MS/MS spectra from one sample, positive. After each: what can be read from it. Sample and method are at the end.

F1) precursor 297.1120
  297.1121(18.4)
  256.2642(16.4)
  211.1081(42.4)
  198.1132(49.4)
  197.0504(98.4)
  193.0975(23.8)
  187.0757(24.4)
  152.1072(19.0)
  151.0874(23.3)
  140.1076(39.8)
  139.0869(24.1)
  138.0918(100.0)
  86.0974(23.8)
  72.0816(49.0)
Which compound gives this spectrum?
Low-mass fragments fit 152.1072 C9H14NO+, 151.0874 C8H11N2O+, 140.1076 C8H14NO+, 139.0869 C7H11N2O+, 138.0918 C8H12NO+, 86.0974 C5H12N+, 72.0816 C4H10N+. Often a marker: 86.0974 (leucine or isoleucine immonium); isomers are possible. No formula scored well. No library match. Observed at 11.1 min.

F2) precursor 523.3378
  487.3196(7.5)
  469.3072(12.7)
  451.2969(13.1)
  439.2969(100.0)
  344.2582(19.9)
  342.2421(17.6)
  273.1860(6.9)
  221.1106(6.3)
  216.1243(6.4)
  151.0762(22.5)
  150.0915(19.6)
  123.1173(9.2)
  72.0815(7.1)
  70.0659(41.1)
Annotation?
Main product ions: 469.3072 C28H41N2O4+, 451.2969 C28H39N2O3+, 439.2969 C27H39N2O3+, 151.0762 C9H11O2+, 150.0915 C9H12NO+, 70.0659 C4H8N+. Ion formula probably C28H47N2O7+. Observed at 11.0 min.

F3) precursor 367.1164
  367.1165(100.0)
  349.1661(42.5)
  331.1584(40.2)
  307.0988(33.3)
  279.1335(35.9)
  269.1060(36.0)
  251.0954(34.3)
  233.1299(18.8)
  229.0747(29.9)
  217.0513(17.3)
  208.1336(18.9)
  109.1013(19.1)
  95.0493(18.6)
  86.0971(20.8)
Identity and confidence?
Low-mass fragments fit 109.1013 C8H13+, 95.0493 C6H7O+, 86.0971 C5H12N+. Often a marker: 86.0971 (leucine or isoleucine immonium); isomers are possible. No formula scored well. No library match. Observed at 11.0 min.

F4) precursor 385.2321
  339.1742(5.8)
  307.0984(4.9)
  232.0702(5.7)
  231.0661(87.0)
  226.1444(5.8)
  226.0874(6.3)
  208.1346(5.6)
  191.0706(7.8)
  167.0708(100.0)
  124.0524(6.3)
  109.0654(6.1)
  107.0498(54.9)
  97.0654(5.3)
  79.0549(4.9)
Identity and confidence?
Low-mass fragments fit 109.0654 C7H9O+, 107.0498 C7H7O+, 97.0654 C6H9O+. No formula scored well. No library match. Observed at 11.0 min.

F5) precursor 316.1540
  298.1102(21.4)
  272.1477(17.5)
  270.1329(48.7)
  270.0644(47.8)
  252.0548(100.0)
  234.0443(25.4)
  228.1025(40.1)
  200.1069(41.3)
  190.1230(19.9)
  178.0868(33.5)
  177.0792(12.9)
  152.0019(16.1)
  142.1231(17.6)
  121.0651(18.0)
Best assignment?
Peaks explained: 228.1025 C14H14NO2+, 200.1069 C13H14NO+, 190.1230 C12H16NO+, 178.0868 C10H12NO2+. C18H22NO4+; most likely C18H21NO4 as [M+H]+. No structure assigned. Observed at 11.0 min.

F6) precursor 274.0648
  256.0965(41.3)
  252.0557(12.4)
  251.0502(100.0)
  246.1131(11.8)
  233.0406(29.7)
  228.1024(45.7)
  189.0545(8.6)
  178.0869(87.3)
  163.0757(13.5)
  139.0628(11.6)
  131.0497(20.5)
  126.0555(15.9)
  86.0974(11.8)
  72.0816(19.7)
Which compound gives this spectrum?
Low-mass fragments fit 72.0816 C4H10N+. No formula scored well. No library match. Observed at 11.0 min.

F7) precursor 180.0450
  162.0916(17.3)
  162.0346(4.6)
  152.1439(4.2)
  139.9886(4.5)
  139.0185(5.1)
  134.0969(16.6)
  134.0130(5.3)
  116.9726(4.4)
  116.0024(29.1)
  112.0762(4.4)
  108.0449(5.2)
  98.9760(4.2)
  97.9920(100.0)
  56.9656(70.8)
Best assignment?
Likely calcium adduct ion: CaC6H10N3O+. Observed at 11.0 min.

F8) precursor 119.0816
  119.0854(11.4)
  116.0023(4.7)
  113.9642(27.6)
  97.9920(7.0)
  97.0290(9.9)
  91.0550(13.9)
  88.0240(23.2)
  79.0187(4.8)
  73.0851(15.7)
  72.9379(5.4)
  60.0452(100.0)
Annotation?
Ion formula probably C4H11N2O2+. This ion alone may not settle the call. Observed at 11.0 min.

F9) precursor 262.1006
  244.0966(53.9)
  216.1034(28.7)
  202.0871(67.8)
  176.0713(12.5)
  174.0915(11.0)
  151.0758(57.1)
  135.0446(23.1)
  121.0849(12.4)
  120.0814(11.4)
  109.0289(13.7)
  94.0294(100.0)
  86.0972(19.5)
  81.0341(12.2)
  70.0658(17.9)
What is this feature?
Low-mass fragments fit 120.0814 C8H10N+, 94.0294 C5H4NO+, 81.0341 C5H5O+, 70.0658 C4H8N+. Often a marker: 70.0658 (proline immonium); isomers are possible. No formula scored well. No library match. Observed at 11.1 min.

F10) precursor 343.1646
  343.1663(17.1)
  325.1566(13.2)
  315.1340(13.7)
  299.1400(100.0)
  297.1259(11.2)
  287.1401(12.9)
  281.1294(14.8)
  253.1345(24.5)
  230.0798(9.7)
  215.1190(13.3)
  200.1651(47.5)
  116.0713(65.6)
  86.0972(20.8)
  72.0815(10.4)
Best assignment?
Precursor loses H2O to 325.1566, C2H4 to 315.1340. Assigned ions: 299.1400 C17H19N2O3+, 281.1294 C17H17N2O2+, 253.1345 C16H17N2O+, 215.1190 C13H15N2O+, 116.0713 C5H10NO2+, 86.0972 C5H12N+. Ion formula probably C19H23N2O4+. Observed at 11.0 min.

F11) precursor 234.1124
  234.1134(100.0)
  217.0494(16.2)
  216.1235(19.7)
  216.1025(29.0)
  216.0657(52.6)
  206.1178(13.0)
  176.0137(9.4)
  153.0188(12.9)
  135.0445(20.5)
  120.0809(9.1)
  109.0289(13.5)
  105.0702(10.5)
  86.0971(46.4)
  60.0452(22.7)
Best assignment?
Precursor loses H2O to 216.1025, CO to 206.1178, C5H7NO3 to 105.0702. Fragment formulas: 216.1025 C13H14NO2+, 86.0971 C5H12N+. Ion formula probably C13H16NO3+. Observed at 11.0 min.

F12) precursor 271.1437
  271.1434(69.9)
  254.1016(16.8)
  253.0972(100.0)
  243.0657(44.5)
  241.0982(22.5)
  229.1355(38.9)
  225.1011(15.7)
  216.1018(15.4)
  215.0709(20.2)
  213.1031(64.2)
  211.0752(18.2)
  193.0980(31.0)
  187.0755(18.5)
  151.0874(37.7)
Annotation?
Precursor loses C2H2O to 229.1355, C6H6 to 193.0980. Ion formula probably C16H19N2O2+. This ion alone may not settle the call. Observed at 11.0 min.

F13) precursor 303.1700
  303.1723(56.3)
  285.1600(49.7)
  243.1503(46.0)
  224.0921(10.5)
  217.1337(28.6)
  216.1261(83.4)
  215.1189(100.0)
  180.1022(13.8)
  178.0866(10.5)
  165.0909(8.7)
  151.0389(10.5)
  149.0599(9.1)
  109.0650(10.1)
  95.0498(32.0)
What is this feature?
Precursor loses H2O to 285.1600, C2H4O2 to 243.1503. Assigned ions: 243.1503 C15H19N2O+, 217.1337 C13H17N2O+, 215.1189 C13H15N2O+, 95.0498 C6H7O+. Ion formula probably C17H23N2O3+. Observed at 11.1 min.

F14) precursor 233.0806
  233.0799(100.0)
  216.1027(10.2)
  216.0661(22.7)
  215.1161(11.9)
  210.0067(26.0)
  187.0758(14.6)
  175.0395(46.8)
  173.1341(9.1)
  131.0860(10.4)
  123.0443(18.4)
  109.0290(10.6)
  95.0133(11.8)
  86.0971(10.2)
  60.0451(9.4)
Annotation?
Precursor loses CH2O2 to 187.0758. Low-mass fragments fit 131.0860 C10H11+, 123.0443 C7H7O2+, 109.0290 C6H5O2+, 95.0133 C5H3O2+, 86.0971 C5H12N+, 60.0451 C2H6NO+. Often a marker: 86.0971 (leucine or isoleucine immonium); isomers are possible. No formula scored well. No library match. Observed at 11.0 min.

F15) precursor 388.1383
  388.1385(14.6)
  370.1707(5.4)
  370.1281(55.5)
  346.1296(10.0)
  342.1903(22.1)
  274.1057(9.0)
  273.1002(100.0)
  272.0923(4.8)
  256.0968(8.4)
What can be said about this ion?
No formula scored well. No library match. Observed at 11.0 min.

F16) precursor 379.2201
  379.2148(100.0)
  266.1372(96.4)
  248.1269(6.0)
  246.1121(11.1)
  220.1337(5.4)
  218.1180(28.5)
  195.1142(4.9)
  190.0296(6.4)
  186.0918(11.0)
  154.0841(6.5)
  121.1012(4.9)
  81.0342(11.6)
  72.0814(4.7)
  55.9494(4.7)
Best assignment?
Low-mass fragments fit 121.1012 C9H13+, 81.0342 C5H5O+. No formula scored well. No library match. Observed at 11.0 min.

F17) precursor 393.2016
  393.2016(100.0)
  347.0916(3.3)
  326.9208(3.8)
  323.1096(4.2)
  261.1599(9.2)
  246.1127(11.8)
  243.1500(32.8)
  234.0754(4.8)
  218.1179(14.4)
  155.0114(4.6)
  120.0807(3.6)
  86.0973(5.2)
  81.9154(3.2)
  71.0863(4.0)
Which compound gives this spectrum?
Precursor loses C5H8O4 to 261.1599. Low-mass fragments fit 86.0973 C5H12N+, 71.0863 C5H11+. Often a marker: 86.0973 (leucine or isoleucine immonium); isomers are possible. No formula scored well. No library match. Observed at 11.0 min.

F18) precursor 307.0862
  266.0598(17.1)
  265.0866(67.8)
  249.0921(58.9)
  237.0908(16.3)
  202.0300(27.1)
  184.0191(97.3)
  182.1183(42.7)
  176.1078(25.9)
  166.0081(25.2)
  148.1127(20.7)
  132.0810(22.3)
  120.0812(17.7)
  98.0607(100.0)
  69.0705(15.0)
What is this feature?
Low-mass fragments fit 148.1127 C10H14N+, 132.0810 C9H10N+, 120.0812 C8H10N+, 98.0607 C5H8NO+, 69.0705 C5H9+. Often a marker: 120.0812 (phenylalanine immonium); isomers are possible. No formula scored well. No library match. Observed at 11.0 min.

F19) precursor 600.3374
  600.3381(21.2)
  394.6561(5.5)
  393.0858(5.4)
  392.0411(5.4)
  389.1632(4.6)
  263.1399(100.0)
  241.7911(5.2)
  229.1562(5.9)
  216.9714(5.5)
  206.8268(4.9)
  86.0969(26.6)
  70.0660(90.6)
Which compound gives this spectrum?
Ion formula probably C31H46N5O7+. Observed at 11.0 min.

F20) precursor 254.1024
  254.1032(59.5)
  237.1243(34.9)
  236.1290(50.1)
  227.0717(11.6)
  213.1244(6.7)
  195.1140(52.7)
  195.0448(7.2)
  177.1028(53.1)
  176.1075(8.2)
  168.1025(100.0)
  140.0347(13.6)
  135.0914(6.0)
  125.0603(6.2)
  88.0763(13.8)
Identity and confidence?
Precursor loses C3H2O3 to 168.1025. Ion formula probably C12H16NO5+. This ion alone may not settle the call. Observed at 11.1 min.

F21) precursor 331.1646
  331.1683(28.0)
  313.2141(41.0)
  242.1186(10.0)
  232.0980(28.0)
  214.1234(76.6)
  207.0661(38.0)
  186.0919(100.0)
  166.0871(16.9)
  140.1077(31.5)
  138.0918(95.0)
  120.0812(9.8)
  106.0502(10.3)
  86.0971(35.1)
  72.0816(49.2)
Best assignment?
Ion formula probably C18H23N2O4+. This scan alone may not settle the call. Observed at 11.1 min.

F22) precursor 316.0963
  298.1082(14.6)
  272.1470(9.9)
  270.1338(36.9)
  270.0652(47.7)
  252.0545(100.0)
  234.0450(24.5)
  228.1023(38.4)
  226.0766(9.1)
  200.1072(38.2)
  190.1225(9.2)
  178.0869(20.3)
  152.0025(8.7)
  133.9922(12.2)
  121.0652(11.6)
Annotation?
Likely metal adduct ion. Observed at 11.0 min.

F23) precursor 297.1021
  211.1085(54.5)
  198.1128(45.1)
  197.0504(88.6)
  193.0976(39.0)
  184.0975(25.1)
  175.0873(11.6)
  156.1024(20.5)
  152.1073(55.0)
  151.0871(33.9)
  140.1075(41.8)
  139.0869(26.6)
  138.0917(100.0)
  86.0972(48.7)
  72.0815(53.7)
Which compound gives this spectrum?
Low-mass fragments fit 156.1024 C8H14NO2+, 152.1073 C9H14NO+, 151.0871 C8H11N2O+, 140.1075 C8H14NO+, 139.0869 C7H11N2O+, 138.0917 C8H12NO+, 86.0972 C5H12N+, 72.0815 C4H10N+. Often a marker: 86.0972 (leucine or isoleucine immonium); isomers are possible. Ranked ion formulas (unconfirmed): C12H17N4O3S+ 0.12. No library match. Observed at 11.0 min.

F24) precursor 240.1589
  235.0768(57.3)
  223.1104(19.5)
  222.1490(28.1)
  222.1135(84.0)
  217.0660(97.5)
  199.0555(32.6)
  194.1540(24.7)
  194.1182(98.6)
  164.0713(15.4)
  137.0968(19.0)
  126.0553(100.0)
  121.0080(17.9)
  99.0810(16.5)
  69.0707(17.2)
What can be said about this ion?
Precursor loses H2O to 222.1490, CH2O2 to 194.1540, C2H6O to 194.1182. Assigned ions: 222.1490 C13H20NO2+, 194.1540 C12H20NO+, 194.1182 C11H16NO2+, 126.0553 C6H8NO2+. Ion formula probably C13H22NO3+. Observed at 11.0 min.

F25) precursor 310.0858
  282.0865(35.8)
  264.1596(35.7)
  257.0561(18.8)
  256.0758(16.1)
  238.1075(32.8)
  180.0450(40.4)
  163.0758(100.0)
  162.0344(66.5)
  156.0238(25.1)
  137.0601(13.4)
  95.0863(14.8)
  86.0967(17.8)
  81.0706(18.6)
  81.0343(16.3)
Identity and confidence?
Fragments: 238.1075 C12H16NO4+, 163.0758 C10H11O2+, 156.0238 C5H6N3OS+, 86.0967 C5H12N+, 81.0706 C6H9+, 81.0343 C5H5O+. Ion formula probably C13H16N3O4S+. Observed at 11.1 min.

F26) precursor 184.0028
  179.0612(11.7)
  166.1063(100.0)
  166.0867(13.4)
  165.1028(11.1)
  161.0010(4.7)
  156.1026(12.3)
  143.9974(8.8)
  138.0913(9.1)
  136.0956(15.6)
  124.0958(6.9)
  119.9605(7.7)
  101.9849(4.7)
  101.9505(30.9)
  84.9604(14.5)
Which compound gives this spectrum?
No formula scored well. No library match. Observed at 11.0 min.

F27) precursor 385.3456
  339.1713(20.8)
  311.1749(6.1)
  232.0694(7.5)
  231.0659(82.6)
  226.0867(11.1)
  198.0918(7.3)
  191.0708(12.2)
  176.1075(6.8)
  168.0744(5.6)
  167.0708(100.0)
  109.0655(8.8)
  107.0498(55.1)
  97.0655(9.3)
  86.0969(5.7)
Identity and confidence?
Low-mass fragments fit 109.0655 C7H9O+, 107.0498 C7H7O+, 97.0655 C6H9O+, 86.0969 C5H12N+. No formula scored well. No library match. Observed at 11.0 min.

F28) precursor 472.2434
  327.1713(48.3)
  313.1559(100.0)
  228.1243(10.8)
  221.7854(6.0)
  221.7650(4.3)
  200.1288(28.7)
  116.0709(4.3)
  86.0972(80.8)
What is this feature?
Low-mass fragments fit 86.0972 C5H12N+. Often a marker: 86.0972 (leucine or isoleucine immonium); isomers are possible. Ranked ion formulas (unconfirmed): C21H40NNaO7P+ 0.37; C25H34N3O6+ 0.18. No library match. Observed at 11.0 min.

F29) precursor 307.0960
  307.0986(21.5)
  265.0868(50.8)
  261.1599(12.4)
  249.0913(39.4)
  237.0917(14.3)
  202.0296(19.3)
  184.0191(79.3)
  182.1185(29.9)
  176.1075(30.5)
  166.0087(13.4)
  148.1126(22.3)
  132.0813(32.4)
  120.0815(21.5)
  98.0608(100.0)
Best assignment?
Precursor loses C2H2O to 265.0868. Ion formula probably C11H19N2O6S+. The call may need more than this one scan. Observed at 11.0 min.
Structure candidates for C11H18N2O6S [M+H]+, most likely first: CSCCC(NC(C)=O)C(=O)NC(CC(=O)O)C(=O)O (in silico) (10%); something else (90%)

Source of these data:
Source given for the study: cereal vinegar sediment (food)
MS platform: Q Exactive HF-X
Sample metadata: extract: 80% methanol; material: cereal vinegar sediment; method: positive mode, HSS T3, Q Exactive HF-X
Study: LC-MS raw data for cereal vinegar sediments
